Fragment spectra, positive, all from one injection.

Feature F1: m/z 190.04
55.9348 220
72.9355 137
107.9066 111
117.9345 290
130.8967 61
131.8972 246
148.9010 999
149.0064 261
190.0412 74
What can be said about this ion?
Likely inorganic or metal-containing ion. RT = 3.8 min

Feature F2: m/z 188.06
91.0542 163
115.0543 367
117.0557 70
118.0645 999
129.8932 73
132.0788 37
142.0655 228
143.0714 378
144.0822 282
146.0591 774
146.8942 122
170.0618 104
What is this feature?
Likely inorganic or metal-containing ion. This scan alone may not settle the call. RT = 3.8 min

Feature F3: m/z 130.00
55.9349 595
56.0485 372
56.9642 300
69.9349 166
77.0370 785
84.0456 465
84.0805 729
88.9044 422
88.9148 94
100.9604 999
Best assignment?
Likely inorganic or metal-containing ion. This scan alone may not settle the call. The spectrum may be mixed. RT = 3.8 min

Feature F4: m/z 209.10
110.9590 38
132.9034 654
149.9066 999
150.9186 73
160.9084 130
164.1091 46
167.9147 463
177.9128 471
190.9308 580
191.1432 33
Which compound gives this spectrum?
Likely inorganic or metal-containing ion. RT = 3.8 min

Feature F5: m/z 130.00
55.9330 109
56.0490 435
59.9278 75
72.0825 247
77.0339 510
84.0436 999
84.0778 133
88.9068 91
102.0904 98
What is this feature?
Likely inorganic or metal-containing ion. This scan alone may not settle the call. RT = 3.8 min

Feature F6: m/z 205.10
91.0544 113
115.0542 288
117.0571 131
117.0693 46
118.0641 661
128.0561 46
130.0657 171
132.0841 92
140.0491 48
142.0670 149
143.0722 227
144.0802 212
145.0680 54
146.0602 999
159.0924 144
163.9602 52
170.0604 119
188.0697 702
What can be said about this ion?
Fragments with one fitting formula: 115.0542 C9H7+, 91.0544 C7H7+. Formula: undetermined. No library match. RT = 3.8 min

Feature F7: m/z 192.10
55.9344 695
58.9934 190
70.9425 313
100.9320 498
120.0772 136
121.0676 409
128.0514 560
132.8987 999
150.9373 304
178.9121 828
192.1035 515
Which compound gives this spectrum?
Likely inorganic or metal-containing ion. This scan alone may not settle the call. RT = 3.8 min

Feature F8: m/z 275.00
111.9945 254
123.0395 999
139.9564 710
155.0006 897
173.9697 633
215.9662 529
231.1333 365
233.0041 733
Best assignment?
Likely inorganic or metal-containing ion. This scan alone may not settle the call. RT = 3.8 min

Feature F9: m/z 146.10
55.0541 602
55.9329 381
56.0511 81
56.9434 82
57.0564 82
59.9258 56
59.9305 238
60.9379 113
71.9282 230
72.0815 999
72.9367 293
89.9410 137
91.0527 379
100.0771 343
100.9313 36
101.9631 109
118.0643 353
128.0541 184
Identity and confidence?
Likely inorganic or metal-containing ion. This scan alone may not settle the call. RT = 3.8 min

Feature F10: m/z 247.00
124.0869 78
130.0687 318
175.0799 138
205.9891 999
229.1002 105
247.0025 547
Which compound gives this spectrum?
Likely inorganic or metal-containing ion. This scan alone may not settle the call. RT = 3.8 min

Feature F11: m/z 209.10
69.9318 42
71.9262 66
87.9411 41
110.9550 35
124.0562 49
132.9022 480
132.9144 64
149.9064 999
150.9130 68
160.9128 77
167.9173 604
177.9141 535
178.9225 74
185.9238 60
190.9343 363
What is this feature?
Likely inorganic or metal-containing ion. RT = 3.8 min

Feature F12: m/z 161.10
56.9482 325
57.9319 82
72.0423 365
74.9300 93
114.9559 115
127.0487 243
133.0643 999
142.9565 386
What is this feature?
Likely inorganic or metal-containing ion. This scan alone may not settle the call. RT = 3.8 min

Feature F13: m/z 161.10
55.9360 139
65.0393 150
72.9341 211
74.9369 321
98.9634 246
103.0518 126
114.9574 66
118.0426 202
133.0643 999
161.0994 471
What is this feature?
Likely inorganic or metal-containing ion. This scan alone may not settle the call. RT = 3.8 min

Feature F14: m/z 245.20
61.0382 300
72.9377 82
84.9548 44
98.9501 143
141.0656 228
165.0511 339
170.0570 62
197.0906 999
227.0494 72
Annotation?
Likely inorganic or metal-containing ion. This scan alone may not settle the call. RT = 3.8 min

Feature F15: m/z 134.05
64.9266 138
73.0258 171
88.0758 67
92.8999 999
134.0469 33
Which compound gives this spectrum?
Likely inorganic or metal-containing ion. This scan alone may not settle the call. RT = 3.8 min

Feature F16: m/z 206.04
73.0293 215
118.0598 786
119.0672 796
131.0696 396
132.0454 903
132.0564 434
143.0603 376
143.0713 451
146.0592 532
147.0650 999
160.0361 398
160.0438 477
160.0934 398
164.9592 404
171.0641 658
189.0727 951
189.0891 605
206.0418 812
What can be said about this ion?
Fragments with one fitting formula: 143.0603 C9H7N2+. Formula: undetermined. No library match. The spectrum may be mixed. RT = 3.8 min

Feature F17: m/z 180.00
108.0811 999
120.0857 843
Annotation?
Likely inorganic or metal-containing ion. This scan alone may not settle the call. RT = 3.8 min

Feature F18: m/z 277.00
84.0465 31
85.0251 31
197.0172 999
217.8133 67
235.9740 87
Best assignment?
Likely inorganic or metal-containing ion. This scan alone may not settle the call. RT = 3.8 min

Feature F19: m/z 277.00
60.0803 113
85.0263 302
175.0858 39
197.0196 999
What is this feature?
Likely inorganic or metal-containing ion. This scan alone may not settle the call. RT = 3.8 min

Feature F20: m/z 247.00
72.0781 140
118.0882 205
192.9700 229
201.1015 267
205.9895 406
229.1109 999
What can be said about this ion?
Likely inorganic or metal-containing ion. This scan alone may not settle the call. RT = 3.8 min

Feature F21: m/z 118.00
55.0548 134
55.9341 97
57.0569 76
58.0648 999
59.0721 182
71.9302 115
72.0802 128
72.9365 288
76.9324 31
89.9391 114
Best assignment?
Likely inorganic or metal-containing ion. This scan alone may not settle the call. RT = 3.8 min

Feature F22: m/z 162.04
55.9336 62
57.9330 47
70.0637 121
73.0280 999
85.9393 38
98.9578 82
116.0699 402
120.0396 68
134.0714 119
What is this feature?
Fragments with one fitting formula: 73.0280 C3H5O2+. Formula: undetermined. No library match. RT = 3.8 min

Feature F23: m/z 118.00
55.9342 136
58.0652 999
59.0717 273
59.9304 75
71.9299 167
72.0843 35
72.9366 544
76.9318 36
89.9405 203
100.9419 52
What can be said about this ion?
Likely inorganic or metal-containing ion. RT = 3.8 min

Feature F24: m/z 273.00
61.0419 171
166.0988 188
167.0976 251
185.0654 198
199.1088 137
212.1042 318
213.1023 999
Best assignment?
Likely inorganic or metal-containing ion. This scan alone may not settle the call. RT = 3.8 min

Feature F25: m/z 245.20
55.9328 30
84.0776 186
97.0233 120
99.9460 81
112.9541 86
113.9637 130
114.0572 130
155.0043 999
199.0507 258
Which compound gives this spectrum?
Likely inorganic or metal-containing ion. This scan alone may not settle the call. The spectrum may be mixed. RT = 3.8 min

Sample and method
Species: Mus musculus
Mass spectrometer: ABI Sciex 5600 TripleTOF
Run details: material: serum; genotype: wild type; treatment: none (chow diet); chromatography: Reversed phase; ACQUITY UPLC BEH C18 (100 x 2.1mm,1.7um)
Title: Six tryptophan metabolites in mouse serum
